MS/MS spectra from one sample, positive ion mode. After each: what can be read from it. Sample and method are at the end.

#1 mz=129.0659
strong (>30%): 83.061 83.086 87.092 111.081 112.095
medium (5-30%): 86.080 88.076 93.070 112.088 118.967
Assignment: Tentative composition C5H9N2O2+. Much of the strong signal is not assigned to this ion. tR 516 s.

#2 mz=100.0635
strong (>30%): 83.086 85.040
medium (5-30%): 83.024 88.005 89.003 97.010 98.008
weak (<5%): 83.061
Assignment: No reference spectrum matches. No confident formula. By mass alone: 85.040 C3H5N2O+. tR 516 s.

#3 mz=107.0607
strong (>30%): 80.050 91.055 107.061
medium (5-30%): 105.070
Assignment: Tentative composition C6H7N2+. May be an in-source fragment. tR 517 s.

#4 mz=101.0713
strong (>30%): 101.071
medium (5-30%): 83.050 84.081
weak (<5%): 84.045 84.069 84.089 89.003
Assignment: Ion formula C4H9N2O+; adduct and structure open. May be an in-source fragment. tR 517 s.

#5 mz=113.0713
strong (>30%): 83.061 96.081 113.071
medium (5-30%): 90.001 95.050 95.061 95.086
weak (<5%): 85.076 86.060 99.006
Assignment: Likely formula C5H8N2O ([M+H]+, ion C5H9N2O+). tR 518 s.
Structure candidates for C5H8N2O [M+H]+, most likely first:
- (1-methylpyrazol-4-yl)methanol, Cn1cc(CO)cn1 (7%)
- 2H-pyrimidin-1-ylmethanol, OCN1C=CC=NC1 (5%)
- (2-methylpyrazol-3-yl)methanol, Cn1nccc1CO (4%)
- (4-methylpyrazol-1-yl)methanol, Cc1cnn(CO)c1 (4%)
- not listed (80%)
Peak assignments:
- 83.061 C4H7N2+ (CH2O lost)
- 95.061 C5H7N2+ (H2O lost)
- 113.071 C5H9N2O+ (precursor)

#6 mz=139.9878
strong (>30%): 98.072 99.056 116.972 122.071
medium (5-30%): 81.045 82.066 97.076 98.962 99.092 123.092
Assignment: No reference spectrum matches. No confident formula. tR 518 s.

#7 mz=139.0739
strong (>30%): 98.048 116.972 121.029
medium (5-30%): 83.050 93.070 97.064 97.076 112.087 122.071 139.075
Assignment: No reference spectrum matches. No confident formula. By mass alone: 122.071 C6H8N3+, 97.076 C5H9N2+, 93.070 C7H9+, 83.050 C5H7O+. tR 518 s.

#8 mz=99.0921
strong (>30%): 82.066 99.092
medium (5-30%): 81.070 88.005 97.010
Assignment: Tentative composition C5H11N2+. tR 518 s.
Peak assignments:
- 82.066 C5H8N+ (NH3 lost)
- 99.092 C5H11N2+ (precursor)

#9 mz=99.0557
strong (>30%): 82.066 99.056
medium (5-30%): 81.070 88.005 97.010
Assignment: Ion formula C4H7N2O+; adduct and structure open. May be an in-source fragment. Much of the strong signal is not assigned to this ion. tR 519 s.

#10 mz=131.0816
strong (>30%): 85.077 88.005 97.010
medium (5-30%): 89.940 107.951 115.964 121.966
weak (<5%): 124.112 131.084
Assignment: Tentative composition C5H11N2O2+. Much of the strong signal is not assigned to this ion. tR 520 s.

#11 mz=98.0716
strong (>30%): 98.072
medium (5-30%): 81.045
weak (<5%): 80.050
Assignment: Tentative composition C4H8N3+. tR 520 s.
Peak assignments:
- 81.045 C4H5N2+ (NH3 lost)
- 98.072 C4H8N3+ (precursor)

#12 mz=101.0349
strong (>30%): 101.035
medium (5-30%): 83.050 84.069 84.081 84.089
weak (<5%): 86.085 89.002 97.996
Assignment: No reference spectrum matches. No confident formula. tR 521 s.

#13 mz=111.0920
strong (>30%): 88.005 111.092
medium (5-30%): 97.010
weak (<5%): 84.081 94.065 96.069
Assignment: Tentative composition C6H11N2+. This scan alone may not settle the call. tR 521 s.

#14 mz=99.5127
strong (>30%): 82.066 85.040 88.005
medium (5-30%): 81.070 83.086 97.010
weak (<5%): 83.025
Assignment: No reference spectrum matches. No confident formula. tR 521 s.

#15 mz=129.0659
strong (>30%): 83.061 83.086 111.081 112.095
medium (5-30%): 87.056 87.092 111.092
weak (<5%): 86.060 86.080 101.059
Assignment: Tentative composition C5H9N2O2+. Much of the strong signal is not assigned to this ion. tR 522 s.

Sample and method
Source: Streptomyces albus
Mass spectrometer: Q Exactive
Preparation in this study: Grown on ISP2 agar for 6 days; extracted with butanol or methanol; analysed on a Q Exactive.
Strain: ATCC 21838
Time: 6 days
Medium: ISP2 agar
Dataset: Streptomyces albus ATCC 21838
